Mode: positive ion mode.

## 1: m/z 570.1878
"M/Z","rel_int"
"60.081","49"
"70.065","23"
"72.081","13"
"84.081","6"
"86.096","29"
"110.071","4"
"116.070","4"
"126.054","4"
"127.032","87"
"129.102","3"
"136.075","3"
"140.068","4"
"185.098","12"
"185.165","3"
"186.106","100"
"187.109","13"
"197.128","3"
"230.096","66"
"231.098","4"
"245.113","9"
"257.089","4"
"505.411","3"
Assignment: Low-mass fragments fit 86.096 C5H12N+, 84.081 C5H10N+, 72.081 C4H10N+, 70.065 C4H8N+, 60.081 C3H10N+. Retention 2.4 min.

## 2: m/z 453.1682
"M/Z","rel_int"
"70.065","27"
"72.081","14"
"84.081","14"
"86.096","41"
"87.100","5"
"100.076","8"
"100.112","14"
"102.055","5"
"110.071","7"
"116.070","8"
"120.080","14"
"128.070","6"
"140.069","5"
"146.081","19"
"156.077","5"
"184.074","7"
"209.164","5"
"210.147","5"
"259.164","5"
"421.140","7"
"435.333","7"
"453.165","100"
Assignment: Low-mass fragments fit 146.081 C6H12NO3+, 120.080 C8H10N+, 116.070 C5H10NO2+, 100.112 C6H14N+, 86.096 C5H12N+, 84.081 C5H10N+, 72.081 C4H10N+, 70.065 C4H8N+. Retention 2.5 min.

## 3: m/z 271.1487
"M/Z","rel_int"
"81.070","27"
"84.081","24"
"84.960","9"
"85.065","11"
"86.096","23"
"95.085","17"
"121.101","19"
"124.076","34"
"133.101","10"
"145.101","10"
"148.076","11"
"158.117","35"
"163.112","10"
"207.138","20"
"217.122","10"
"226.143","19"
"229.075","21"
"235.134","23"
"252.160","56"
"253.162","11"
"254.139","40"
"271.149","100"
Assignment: Low-mass fragments fit 163.112 C11H15O+, 133.101 C10H13+, 95.085 C7H11+, 86.096 C5H12N+, 84.081 C5H10N+, 81.070 C6H9+. Retention 2.7 min.

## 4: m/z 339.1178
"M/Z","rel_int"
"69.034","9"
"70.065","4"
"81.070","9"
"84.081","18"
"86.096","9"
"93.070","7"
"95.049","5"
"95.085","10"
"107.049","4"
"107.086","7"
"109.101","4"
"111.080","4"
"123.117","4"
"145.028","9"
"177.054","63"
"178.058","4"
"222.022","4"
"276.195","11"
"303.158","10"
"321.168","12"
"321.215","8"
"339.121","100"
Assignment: Ranked ion formulas (unconfirmed): C15H19N2O7+ (75% of fragment height). Low-mass fragments fit 107.086 C8H11+, 107.049 C7H7O+, 95.085 C7H11+, 93.070 C7H9+, 86.096 C5H12N+, 84.081 C5H10N+, 81.070 C6H9+, 70.065 C4H8N+. Retention 2.7 min.

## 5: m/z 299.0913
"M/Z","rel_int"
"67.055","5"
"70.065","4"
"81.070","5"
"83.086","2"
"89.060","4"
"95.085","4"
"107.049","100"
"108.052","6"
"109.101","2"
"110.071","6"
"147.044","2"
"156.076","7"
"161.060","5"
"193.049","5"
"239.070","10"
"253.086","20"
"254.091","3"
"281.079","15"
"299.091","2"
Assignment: Ion C17H15O5+, likely [M+H]+ of C17H14O5; structure open. Retention 3.0 min.
Structure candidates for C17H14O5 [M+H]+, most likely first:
  50% O=C1C=C(c2ccc(O)cc2O)C(Cc2ccc(O)cc2)O1
  4% Eutypoid D, O=C1OCC(Cc2ccc(O)cc2)=C1c1cc(O)cc(O)c1
  4% O=C(O)C=C1c2ccc(O)cc2OC1Cc1ccc(O)cc1
  42% none of these

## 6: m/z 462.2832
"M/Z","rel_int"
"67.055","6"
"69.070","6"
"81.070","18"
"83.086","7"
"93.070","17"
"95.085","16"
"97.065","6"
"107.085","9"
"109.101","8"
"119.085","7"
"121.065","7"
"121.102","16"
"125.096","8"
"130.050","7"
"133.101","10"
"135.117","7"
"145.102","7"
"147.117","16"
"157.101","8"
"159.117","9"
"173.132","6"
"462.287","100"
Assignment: Best ion formula, uncertain: C26H40NO6+. Retention 3.5 min.

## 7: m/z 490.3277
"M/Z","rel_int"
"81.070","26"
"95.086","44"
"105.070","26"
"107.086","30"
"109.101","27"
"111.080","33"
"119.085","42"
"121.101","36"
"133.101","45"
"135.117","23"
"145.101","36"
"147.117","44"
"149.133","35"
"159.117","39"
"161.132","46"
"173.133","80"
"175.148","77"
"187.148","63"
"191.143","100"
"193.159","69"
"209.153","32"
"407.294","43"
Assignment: Ranked ion formulas (unconfirmed): C25H49NO6P+ (100% of fragment height). Low-mass fragments fit 173.133 C13H17+, 161.132 C12H17+, 159.117 C12H15+, 147.117 C11H15+, 145.101 C11H13+, 133.101 C10H13+, 119.085 C9H11+, 95.086 C7H11+. Retention 4.0 min.

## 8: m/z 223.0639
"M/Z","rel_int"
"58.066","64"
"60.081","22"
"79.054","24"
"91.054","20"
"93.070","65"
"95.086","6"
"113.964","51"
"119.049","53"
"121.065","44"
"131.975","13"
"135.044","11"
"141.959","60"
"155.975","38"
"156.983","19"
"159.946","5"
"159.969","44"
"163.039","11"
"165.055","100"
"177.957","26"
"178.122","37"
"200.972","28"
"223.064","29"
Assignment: Low-mass fragments fit 95.086 C7H11+, 93.070 C7H9+, 91.054 C7H7+, 79.054 C6H7+, 58.066 C3H8N+. Retention 4.1 min.

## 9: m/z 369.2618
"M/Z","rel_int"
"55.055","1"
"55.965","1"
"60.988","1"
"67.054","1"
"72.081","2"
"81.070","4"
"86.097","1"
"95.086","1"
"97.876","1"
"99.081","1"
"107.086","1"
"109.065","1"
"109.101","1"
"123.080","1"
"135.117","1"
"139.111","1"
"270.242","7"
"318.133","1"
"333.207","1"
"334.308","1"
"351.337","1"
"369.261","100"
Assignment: Low-mass fragments fit 135.117 C10H15+, 109.101 C8H13+, 107.086 C8H11+, 95.086 C7H11+, 86.097 C5H12N+, 81.070 C6H9+, 72.081 C4H10N+, 67.054 C5H7+. Retention 4.3 min.

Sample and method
Organism: Mus musculus
Acquired on: Q Exactive
Study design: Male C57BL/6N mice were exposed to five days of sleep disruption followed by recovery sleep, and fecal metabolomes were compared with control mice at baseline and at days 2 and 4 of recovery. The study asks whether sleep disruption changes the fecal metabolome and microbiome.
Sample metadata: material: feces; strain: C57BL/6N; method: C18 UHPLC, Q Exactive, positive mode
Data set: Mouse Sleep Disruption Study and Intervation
Keywords: Sleep Disruption
